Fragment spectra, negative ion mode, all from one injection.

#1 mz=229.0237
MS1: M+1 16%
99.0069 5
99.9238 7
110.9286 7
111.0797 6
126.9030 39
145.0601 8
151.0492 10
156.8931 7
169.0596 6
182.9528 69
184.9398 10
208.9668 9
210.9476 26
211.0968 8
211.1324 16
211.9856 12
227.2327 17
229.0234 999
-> Reads as inorganic or metal-containing ion. Retention 2.0 min. Energy setting: 25.

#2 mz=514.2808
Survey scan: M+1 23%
98.0964 9 C6H12N-
197.0999 10 C11H17OS-
228.9902 13
514.2806 999 C26H44NO7S- precursor
-> Tentative composition C26H44NO7S-. This scan alone may not settle the call. Retention 2.0 min. Energy setting: 25.
Candidates for C26H45NO7S [M-H]-, with the chance of each: CC(CCC(=O)NCCS(=O)(=O)O)C1CCC2C3(O)CCC4CC(O)CCC4(C)C3CC(O)C12C (9%); taurohyocholic acid, CC(CCC(=O)NCCS(=O)(=O)O)C1CCC2C3C(O)C(O)C4CC(O)CCC4(C)C3CCC12C (4%); Taurocholic acid, CC(CCC(=O)NCCS(=O)(=O)O)C1CCC2C3C(O)CC4CC(O)CCC4(C)C3CC(O)C12C (4%); other (83%)

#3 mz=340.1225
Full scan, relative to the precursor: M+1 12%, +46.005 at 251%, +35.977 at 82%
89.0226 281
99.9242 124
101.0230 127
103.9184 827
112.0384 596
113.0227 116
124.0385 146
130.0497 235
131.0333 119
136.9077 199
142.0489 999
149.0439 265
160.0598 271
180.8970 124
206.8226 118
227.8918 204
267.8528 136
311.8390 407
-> Tentative composition C12H22NO10-. Retention 2.0 min. Energy setting: 25.

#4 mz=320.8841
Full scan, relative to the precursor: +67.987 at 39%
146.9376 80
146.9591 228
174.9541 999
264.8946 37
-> Reads as inorganic or metal-containing ion. Retention 2.0 min. Energy setting: 25.

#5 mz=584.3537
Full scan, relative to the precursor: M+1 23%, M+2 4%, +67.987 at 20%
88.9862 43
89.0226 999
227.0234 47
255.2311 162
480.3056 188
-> Tentative composition C27H55NO10P-. Another ion of the same compound would help confirm this. Some main peaks are unassigned, so the spectrum may be mixed. Retention 2.0 min. Energy setting: 25.

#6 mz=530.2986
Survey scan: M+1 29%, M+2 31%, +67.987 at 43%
108.1021 42
110.9408 50
224.0675 146
255.2312 890 C16H31O2-
305.2460 999
305.2852 55
393.0052 47
480.3065 956
-> Probably LPC 16:0, C24H50NO7P, as [M+Cl]-. Retention 2.0 min. Energy setting: 25.

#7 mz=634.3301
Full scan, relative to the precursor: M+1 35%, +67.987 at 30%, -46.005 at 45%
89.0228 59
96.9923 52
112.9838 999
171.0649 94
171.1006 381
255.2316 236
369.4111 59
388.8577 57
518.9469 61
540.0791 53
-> Tentative composition C30H53NO11P-. Another ion of the same compound would help confirm this. Some main peaks are unassigned, so the spectrum may be mixed. Retention 2.1 min. Energy setting: 25.

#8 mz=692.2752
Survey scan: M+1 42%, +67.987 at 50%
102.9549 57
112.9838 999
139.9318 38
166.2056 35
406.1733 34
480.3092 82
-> Formula candidates: C41H43FN3O2S2- 0.32. Retention 2.1 min. Energy setting: 25.

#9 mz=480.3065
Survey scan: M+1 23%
224.0673 99 C7H15NO5P-
255.2307 999 C16H31O2-
480.3059 315 C23H47NO7P- precursor
-> Likely formula C23H48NO7P ([M-H]-, ion C23H47NO7P-). Class: Glycerophospholipids. Retention 2.1 min. Energy setting: 25.
Candidates for C23H48NO7P [M-H]-, with the chance of each: CCCCCCCCCCCCCCCC(=O)OCC(O)COP(=O)(O)OCCN(C)C (30%); other (70%)

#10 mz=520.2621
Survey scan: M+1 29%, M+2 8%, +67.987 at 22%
196.0358 100
255.2307 991 C16H31O2-
452.2751 999 C21H43NO7P- (CHNaO2 lost)
-> A weak lead: LPE 16:0, C21H44NO7P, [M-H+HCOONa]-. Another ion of the same compound would help confirm this. Retention 2.1 min. Energy setting: 25.

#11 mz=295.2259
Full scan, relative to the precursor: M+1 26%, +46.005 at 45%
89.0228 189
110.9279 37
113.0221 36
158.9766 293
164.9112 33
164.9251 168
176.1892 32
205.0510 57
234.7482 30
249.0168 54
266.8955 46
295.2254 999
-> Ion formula C18H31O3-; adduct and structure open. This scan alone may not settle the call. Retention 2.2 min. Energy setting: 25.

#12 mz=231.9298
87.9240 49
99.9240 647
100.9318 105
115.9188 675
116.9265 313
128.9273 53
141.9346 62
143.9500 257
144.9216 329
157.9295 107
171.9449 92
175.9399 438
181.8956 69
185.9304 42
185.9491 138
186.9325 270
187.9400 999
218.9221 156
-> Reads as inorganic or metal-containing ion. Retention 2.2 min. Energy setting: 25.

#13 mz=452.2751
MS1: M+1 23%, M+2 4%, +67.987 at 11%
196.0362 90 C5H11NO5P-
255.2309 999 C16H31O2-
452.2750 357 C21H43NO7P- precursor
-> Probably LPE 16:0, C21H44NO7P, as [M-H]-. Retention 2.2 min. Energy setting: 25.

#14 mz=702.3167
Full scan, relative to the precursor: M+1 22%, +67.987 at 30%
111.1140 47
112.9838 999
144.8981 56
180.9714 83 CH4F2O6P-
226.8148 135
260.7500 46
407.6523 49
431.8977 46
480.2332 56
-> Tentative composition C31H52F3NO11P-. Another ion of the same compound would help confirm this. Retention 2.2 min. Energy setting: 25.

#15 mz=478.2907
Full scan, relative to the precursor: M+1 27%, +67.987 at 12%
196.0361 83 C5H11NO5P-
281.2465 999 C18H33O2-
478.2905 325 C23H45NO7P- precursor
-> A weak lead: LPE 18:1, C23H46NO7P, [M-H]-. Retention 2.3 min. Energy setting: 25.

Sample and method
Source: Mus musculus
MS platform: Thermo Q Exactive Plus Orbitrap
Sample metadata: method: negative mode, reversed phase C18; time: 16 weeks; material: liver; genotype: wild type; treatment: high-fat diet; chromatography: Reversed phase; ACQUITY UPLC CSH C18 (100 x 2.1mm,1.7um)
Data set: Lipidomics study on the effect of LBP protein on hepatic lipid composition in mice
